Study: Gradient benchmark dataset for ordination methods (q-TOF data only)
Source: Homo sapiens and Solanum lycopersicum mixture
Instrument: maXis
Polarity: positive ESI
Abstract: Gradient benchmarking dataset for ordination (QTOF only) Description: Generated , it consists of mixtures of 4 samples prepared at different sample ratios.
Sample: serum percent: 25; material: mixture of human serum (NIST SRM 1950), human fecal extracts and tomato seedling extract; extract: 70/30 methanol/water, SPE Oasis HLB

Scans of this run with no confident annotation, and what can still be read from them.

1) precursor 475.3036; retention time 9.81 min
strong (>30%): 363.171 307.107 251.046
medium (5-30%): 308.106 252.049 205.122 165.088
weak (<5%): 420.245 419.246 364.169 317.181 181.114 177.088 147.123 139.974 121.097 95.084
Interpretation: Ion C28H44O4P+, likely [M+H]+ of C28H43O4P; structure open. Class: Organic phosphoric acids and derivatives. Estimated probability 0.88.
Ranked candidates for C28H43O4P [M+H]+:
  bis(2,4-ditert-butylphenyl) hydrogen phosphate, CC(C)(C)c1ccc(OP(=O)(O)Oc2ccc(C(C)(C)C)cc2C(C)(C)C)c(C(C)(C)C)c1, p=0.30
  bis(2,6-ditert-butylphenyl) hydrogen phosphate, CC(C)(C)c1cccc(C(C)(C)C)c1OP(=O)(O)Oc1c(C(C)(C)C)cccc1C(C)(C)C, p=0.07
  CC(C)(C)CC(C)(C)c1ccc(OP(=O)(O)Oc2ccc(C(C)(C)CC(C)(C)C)cc2)cc1, p=0.04
  bis(3,5-ditert-butylphenyl) hydrogen phosphate, CC(C)(C)c1cc(OP(=O)(O)Oc2cc(C(C)(C)C)cc(C(C)(C)C)c2)cc(C(C)(C)C)c1, p=0.03
  other, p=0.56
Fragment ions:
  307.107 C16H20O4P+
  363.171 C20H28O4P+

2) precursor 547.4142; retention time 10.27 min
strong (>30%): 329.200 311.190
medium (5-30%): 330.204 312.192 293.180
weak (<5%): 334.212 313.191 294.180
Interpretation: Composition C32H60KO4+; not identified further. Another ion of the same compound would help confirm this. Some main peaks are unassigned, so the spectrum may be mixed.

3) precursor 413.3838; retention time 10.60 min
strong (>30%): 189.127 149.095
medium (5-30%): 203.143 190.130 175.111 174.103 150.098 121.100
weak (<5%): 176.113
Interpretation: [M+H-H2O]+ of C29H50O2; a weak lead is alpha-Tocopherol, Cc1c(C)c2c(c(C)c1O)CCC(C)(CCCC(C)CCCC(C)CCCC(C)C)O2 or something close to it. Class: Prenol lipids. Estimated probability 0.61.
Ranked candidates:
  alpha-Tocopherol, Cc1c(C)c2c(c(C)c1O)CCC(C)(CCCC(C)CCCC(C)CCCC(C)C)O2 as [M+H-H2O]+, p=0.61
  2,5,7,8-tetramethyl-2-(4,8,12-trimethyltridecyl)chromene, Cc1cc(C)c2c(c1C)OC(C)(CCCC(C)CCCC(C)CCCC(C)C)C=C2 as [M+H]+ (in silico), p=0.04
  2-hexadecyl-2,5,7,8-tetramethyl-3,4-dihydrochromen-6-ol, CCCCCCCCCCCCCCCCC1(C)CCc2c(C)c(O)c(C)c(C)c2O1 as [M+H-H2O]+, p=0.03
  Cc1cc(C)c2c(c1C)OC(C)(CCCC(C)CCCC(C)CCCC(C)C)C(O)C2 as [M+H-H2O]+, p=0.03
  Cc1c(C)c2c(c(C)c1O)CC(C)(CCCC(C)CCCC(C)CCCC(C)C)OC2 as [M+H-H2O]+, p=0.03
  other, p=0.26
Fragment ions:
  121.100 C9H13+
  149.095 C10H13O+
  175.111 C12H15O+
  189.127 C13H17O+
  203.143 C14H19O+

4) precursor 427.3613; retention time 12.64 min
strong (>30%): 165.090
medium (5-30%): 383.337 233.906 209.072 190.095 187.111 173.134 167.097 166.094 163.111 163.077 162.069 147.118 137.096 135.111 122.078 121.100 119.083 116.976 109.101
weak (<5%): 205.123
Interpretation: Ion formula probably C29H47O2+. This scan alone may not settle the call. Estimated probability 0.76.
Ranked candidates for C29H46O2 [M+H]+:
  CC(C)=CCCC(C)=CCCC(C)CCCC1(C)CCc2c(C)c(O)c(C)c(C)c2O1, p=0.10
  C=CC(C(C)CCC=C(C)CCCC(C)C)C1(C)CCc2c(C)c(O)c(C)c(C)c2O1, p=0.03
  CC(C)=CCCC(C)CCCC(C)=CCCC1(C)CCc2c(C)c(O)c(C)c(C)c2O1 (in silico), p=0.03
  other, p=0.84
Fragment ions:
  109.101 C8H13+
  121.100 C9H13+
  137.096 C9H13O+
  147.118 C11H15+
  163.111 C11H15O+
  165.090 C10H13O2+
  173.134 C13H17+
  187.111 C13H15O+
  205.123 C13H17O2+

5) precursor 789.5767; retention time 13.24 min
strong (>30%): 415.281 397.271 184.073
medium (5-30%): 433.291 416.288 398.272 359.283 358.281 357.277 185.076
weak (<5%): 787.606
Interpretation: Tentatively the lipid PC 34:3;O (C42H78NO9P, [M+NH4]+). This scan alone may not settle the call. Estimated probability 0.50.
Fragment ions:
  184.073 C5H15NO4P+

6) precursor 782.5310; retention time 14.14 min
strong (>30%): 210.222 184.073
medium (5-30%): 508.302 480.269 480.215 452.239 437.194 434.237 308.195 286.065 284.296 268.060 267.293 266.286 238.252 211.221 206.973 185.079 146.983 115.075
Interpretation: Ion formula probably C43H77NO9P+.
Fragment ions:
  115.075 C6H11O2+
  146.983 C4H4O4P+
  184.073 C5H15NO4P+
  210.222 C14H28N+
  238.252 C16H32N+
  266.286 C18H36N+
  284.296 C18H38NO+
  308.195 C14H31NO4P+
  437.194 C19H34O9P+
  452.239 C20H39NO8P+
  480.269 C22H43NO8P+
  508.302 C24H47NO8P+

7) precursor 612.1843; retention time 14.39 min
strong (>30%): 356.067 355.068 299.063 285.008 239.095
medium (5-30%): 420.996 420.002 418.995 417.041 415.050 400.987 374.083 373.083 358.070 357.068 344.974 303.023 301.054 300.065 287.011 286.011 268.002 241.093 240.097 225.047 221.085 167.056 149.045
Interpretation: Reads as siloxane background ion. Estimated probability 0.95.

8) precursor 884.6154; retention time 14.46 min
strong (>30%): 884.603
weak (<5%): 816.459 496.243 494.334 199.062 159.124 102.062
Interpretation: Tentatively the lipid Hex2Cer 34:1;O2 (C46H87NO13, [M+Na]+). Another ion of the same compound would help confirm this. Estimated probability 0.65.
Fragment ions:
  494.334 C24H48NO9+
  496.243 C21H38NO12+
  884.603 C46H87NNaO13+ precursor

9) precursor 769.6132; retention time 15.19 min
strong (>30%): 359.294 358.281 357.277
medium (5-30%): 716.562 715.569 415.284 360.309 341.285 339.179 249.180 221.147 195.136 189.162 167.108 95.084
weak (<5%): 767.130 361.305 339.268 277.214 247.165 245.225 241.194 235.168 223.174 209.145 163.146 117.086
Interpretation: Ion formula probably C48H82NO6+. What was isolated is the M+1 isotope of that ion. Estimated probability 0.53.

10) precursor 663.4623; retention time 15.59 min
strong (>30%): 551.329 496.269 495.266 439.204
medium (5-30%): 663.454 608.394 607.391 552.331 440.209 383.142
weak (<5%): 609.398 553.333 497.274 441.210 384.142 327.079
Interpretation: Likely Tris(2,4-di-tert-butylphenyl)phosphate, CC(C)(C)c1ccc(OP(=O)(Oc2ccc(C(C)(C)C)cc2C(C)(C)C)Oc2ccc(C(C)(C)C)cc2C(C)(C)C)c(C(C)(C)C)c1 (C42H63O4P, [M+H]+). Class: Organic phosphoric acids and derivatives. Estimated probability 0.84.
Ranked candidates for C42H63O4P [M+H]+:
  Tris(2,4-di-tert-butylphenyl)phosphate, CC(C)(C)c1ccc(OP(=O)(Oc2ccc(C(C)(C)C)cc2C(C)(C)C)Oc2ccc(C(C)(C)C)cc2C(C)(C)C)c(C(C)(C)C)c1, p=0.84
  other, p=0.16
Fragment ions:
  383.142 C22H24O4P+
  439.204 C26H32O4P+
  495.266 C30H40O4P+
  551.329 C34H48O4P+
  607.391 C38H56O4P+
  663.454 C42H64O4P+ precursor

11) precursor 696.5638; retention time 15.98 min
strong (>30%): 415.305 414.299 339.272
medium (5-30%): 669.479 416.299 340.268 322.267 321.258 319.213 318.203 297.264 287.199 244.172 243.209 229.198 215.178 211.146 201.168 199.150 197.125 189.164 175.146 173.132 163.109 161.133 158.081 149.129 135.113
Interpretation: Ion C44H74NO5+, likely [M+H-H2O]+ of C44H75NO6; structure open. This scan alone may not settle the call. Estimated probability 0.70.
Ranked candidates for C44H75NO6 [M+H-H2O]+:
  CCCCCCCCC=CCCCCCCCC(=O)OC1CCC2(C)C(CCC3C2CC(O)C2(C)C(C(C)CCC(=O)NCC(=O)O)CCC32)C1 (in silico), p=0.11
  other, p=0.89
Fragment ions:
  158.081 C7H12NO3+
  161.133 C12H17+
  173.132 C13H17+
  189.164 C14H21+
  199.150 C15H19+
  211.146 C16H19+
  215.178 C16H23+
  229.198 C17H25+
  243.209 C18H27+
  244.172 C16H22NO+
  287.199 C19H27O2+
  318.203 C19H28NO3+
  321.258 C24H33+
  414.299 C26H40NO3+

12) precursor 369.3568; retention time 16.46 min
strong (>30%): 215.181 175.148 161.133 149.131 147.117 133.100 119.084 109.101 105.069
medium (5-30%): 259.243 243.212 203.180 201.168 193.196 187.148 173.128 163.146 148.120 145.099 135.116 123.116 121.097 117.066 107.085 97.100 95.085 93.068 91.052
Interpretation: Tentatively Cholesterol, CC(C)CCCC(C)C1CCC2C3CC=C4CC(O)CCC4(C)C3CCC12C (C27H46O, [M+H-H2O]+). Class: Steroids and steroid derivatives. Estimated probability 0.58.
Ranked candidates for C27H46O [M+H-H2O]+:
  Cholesterol, CC(C)CCCC(C)C1CCC2C3CC=C4CC(O)CCC4(C)C3CCC12C, p=0.58
  other, p=0.42
Fragment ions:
  93.068 C7H9+
  95.085 C7H11+
  97.100 C7H13+
  105.069 C8H9+
  107.085 C8H11+
  109.101 C8H13+
  119.084 C9H11+
  123.116 C9H15+
  133.100 C10H13+
  135.116 C10H15+
  147.117 C11H15+
  149.131 C11H17+
  161.133 C12H17+
  163.146 C12H19+
  175.148 C13H19+
  187.148 C14H19+
  193.196 C14H25+
  203.180 C15H23+
  215.181 C16H23+
  243.212 C18H27+
  259.243 C19H31+
